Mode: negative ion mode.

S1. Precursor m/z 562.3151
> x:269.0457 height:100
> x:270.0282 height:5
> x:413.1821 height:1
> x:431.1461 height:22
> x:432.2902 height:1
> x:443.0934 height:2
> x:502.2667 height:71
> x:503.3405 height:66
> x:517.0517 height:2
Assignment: Ion formula probably C27H49NO9P-. This scan alone may not settle the call. tR 4516 s. Energy setting: 35.

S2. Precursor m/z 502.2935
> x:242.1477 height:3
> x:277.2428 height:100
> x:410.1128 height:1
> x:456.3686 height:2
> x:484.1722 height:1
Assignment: Ion formula probably C25H45NO7P-. Another ion of the same compound would help confirm this. tR 4520 s. Energy setting: 35.

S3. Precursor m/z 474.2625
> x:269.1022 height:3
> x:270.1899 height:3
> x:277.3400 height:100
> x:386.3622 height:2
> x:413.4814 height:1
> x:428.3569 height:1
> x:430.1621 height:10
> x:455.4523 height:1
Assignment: Ion formula probably C23H41NO7P-. Much of the strong signal is not assigned to this ion. tR 4523 s. Energy setting: 35.

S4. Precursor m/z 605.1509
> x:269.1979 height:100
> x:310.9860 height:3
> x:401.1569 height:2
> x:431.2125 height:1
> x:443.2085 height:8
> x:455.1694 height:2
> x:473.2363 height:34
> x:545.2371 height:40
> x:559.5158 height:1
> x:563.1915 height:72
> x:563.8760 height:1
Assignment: Ion formula probably C28H29O15-. This scan alone may not settle the call. Much of the strong signal is not assigned to this ion. tR 4526 s. Energy setting: 35.

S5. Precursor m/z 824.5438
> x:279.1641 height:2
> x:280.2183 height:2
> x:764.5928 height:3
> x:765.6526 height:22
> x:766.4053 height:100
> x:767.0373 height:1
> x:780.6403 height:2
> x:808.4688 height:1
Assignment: Ion formula probably C45H79NO10P-. Much of the strong signal is not assigned to this ion. tR 4528 s. Energy setting: 35.

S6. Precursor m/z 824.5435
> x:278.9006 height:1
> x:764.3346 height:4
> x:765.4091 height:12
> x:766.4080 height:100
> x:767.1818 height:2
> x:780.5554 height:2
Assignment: Ion formula probably C45H79NO10P-. This scan alone may not settle the call. Much of the strong signal is not assigned to this ion. tR 4531 s. Energy setting: 35.

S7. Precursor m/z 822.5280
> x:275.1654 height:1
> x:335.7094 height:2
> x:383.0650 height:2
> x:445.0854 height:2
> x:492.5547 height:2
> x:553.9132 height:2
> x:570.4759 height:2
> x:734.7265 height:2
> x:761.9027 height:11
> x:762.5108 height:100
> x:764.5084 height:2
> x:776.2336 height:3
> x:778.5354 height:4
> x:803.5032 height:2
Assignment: Ion formula probably C45H77NO10P-. Estimated probability 0.69. tR 4540 s. Energy setting: 35.

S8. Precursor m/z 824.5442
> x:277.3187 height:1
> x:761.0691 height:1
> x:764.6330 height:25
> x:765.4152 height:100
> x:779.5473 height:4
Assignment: Ion formula probably C45H79NO10P-. This scan alone may not settle the call. Much of the strong signal is not assigned to this ion. tR 4542 s. Energy setting: 35.

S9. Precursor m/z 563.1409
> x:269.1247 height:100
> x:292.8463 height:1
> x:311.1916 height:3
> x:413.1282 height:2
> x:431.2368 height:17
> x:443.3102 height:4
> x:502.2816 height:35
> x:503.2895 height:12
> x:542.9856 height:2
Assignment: Ion formula probably C26H27O14-. This scan alone may not settle the call. tR 4551 s. Energy setting: 35.

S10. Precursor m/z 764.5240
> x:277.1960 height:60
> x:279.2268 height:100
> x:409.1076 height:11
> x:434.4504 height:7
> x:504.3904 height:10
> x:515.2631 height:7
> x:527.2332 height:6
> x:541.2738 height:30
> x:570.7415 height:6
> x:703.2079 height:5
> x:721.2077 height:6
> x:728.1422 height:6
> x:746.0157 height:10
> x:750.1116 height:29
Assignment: Ion formula probably C43H75NO8P-. tR 4555 s. Energy setting: 35.

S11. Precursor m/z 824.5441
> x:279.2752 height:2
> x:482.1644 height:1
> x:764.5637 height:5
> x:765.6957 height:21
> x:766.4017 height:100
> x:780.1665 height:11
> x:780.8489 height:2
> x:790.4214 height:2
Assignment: Ion formula probably C45H79NO10P-. Much of the strong signal is not assigned to this ion. tR 4562 s. Energy setting: 35.

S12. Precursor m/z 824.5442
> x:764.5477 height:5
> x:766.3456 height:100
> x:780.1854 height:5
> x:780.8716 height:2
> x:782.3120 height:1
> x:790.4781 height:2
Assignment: Ion formula probably C45H79NO10P-. Much of the strong signal is not assigned to this ion. tR 4565 s. Energy setting: 35.

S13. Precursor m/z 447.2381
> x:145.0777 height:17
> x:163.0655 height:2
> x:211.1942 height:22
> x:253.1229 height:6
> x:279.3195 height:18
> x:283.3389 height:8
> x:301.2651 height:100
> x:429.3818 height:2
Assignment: Ion formula probably C25H35O7-. This scan alone may not settle the call. Much of the strong signal is not assigned to this ion. tR 4568 s. Energy setting: 35.

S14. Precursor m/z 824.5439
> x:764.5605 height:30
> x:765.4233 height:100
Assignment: Ion formula probably C45H79NO10P-. This scan alone may not settle the call. Much of the strong signal is not assigned to this ion. tR 4576 s. Energy setting: 35.

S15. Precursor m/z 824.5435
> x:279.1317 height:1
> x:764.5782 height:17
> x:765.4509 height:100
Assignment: Ion formula probably C45H79NO10P-. Much of the strong signal is not assigned to this ion. tR 4579 s. Energy setting: 35.

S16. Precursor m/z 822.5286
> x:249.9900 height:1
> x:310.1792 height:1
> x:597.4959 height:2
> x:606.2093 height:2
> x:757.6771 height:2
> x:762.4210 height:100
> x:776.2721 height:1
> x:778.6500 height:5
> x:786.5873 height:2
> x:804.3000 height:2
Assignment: Ion formula probably C45H77NO10P-. Much of the strong signal is not assigned to this ion. tR 4586 s. Energy setting: 35.

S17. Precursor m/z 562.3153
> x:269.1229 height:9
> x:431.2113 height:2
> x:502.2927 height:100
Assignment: Ion formula probably C27H49NO9P-. This scan alone may not settle the call. Estimated probability 0.78. tR 4587 s. Energy setting: 35.

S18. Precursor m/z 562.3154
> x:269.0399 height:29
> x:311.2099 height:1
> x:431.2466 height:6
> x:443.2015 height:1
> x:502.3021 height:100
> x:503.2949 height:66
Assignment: Ion formula probably C27H49NO9P-. This scan alone may not settle the call. tR 4591 s. Energy setting: 35.

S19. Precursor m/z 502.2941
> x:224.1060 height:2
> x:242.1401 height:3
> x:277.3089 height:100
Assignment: Ion formula probably C25H45NO7P-. Another ion of the same compound would help confirm this. tR 4591 s. Energy setting: 35.

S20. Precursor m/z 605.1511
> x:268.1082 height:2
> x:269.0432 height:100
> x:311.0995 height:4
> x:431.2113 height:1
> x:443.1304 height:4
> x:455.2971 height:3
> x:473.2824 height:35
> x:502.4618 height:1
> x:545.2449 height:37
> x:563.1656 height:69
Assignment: Ion formula probably C28H29O15-. Much of the strong signal is not assigned to this ion. tR 4594 s. Energy setting: 35.

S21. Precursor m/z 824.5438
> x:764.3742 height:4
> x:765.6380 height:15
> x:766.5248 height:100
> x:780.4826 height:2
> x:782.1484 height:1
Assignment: Ion formula probably C45H79NO10P-. Much of the strong signal is not assigned to this ion. tR 4596 s. Energy setting: 35.

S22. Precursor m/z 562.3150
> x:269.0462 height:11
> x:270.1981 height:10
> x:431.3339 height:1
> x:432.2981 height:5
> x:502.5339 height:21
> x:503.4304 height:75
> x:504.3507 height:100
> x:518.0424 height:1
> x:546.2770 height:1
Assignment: Ion formula probably C27H49NO9P-. Much of the strong signal is not assigned to this ion. tR 4598 s. Energy setting: 35.

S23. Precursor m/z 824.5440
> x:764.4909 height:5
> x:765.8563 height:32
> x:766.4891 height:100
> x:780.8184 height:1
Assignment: Ion formula probably C45H79NO10P-. Much of the strong signal is not assigned to this ion. tR 4599 s. Energy setting: 35.

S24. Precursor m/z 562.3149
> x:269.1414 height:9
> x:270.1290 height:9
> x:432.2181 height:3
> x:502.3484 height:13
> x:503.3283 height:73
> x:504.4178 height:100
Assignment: Ion formula probably C27H49NO9P-. This scan alone may not settle the call. Much of the strong signal is not assigned to this ion. tR 4600 s. Energy setting: 35.

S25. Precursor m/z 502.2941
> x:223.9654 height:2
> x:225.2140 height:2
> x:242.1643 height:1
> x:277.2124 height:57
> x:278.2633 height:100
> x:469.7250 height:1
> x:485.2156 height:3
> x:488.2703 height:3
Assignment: Ion formula probably C25H45NO7P-. tR 4609 s. Energy setting: 35.

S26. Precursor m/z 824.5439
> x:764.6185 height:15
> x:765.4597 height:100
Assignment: Ion formula probably C45H79NO10P-. tR 4610 s. Energy setting: 35.

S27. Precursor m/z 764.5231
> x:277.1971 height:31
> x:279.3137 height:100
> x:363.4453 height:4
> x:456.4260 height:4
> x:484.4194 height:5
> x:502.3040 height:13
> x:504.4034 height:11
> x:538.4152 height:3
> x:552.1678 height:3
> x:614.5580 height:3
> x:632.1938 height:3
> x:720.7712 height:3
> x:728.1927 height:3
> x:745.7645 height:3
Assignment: Ion formula probably C43H75NO8P-. Another ion of the same compound would help confirm this. Much of the strong signal is not assigned to this ion. tR 4614 s. Energy setting: 35.

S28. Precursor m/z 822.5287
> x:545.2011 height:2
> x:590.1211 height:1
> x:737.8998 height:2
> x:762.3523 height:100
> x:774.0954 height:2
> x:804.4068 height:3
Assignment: Ion formula probably C45H77NO10P-. Much of the strong signal is not assigned to this ion. tR 4620 s. Energy setting: 35.

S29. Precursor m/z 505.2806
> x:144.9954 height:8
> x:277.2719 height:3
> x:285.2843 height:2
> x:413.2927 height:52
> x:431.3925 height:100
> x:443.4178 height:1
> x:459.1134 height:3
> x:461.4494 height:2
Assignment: Ion formula probably C28H41O8-. Much of the strong signal is not assigned to this ion. tR 4626 s. Energy setting: 35.

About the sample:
Listed for the study as a whole: Petroselinum crispum, blank sample
Acquired on: LTQ-FT (Thermo Fisher Scientific)
Sample metadata: cultivar: Paramount; treatment: greenhouse grown, 34S labeled; tissue: shoot; organism: Petroselinum crispum
Dataset: LC-MS analysis of parsley
Repository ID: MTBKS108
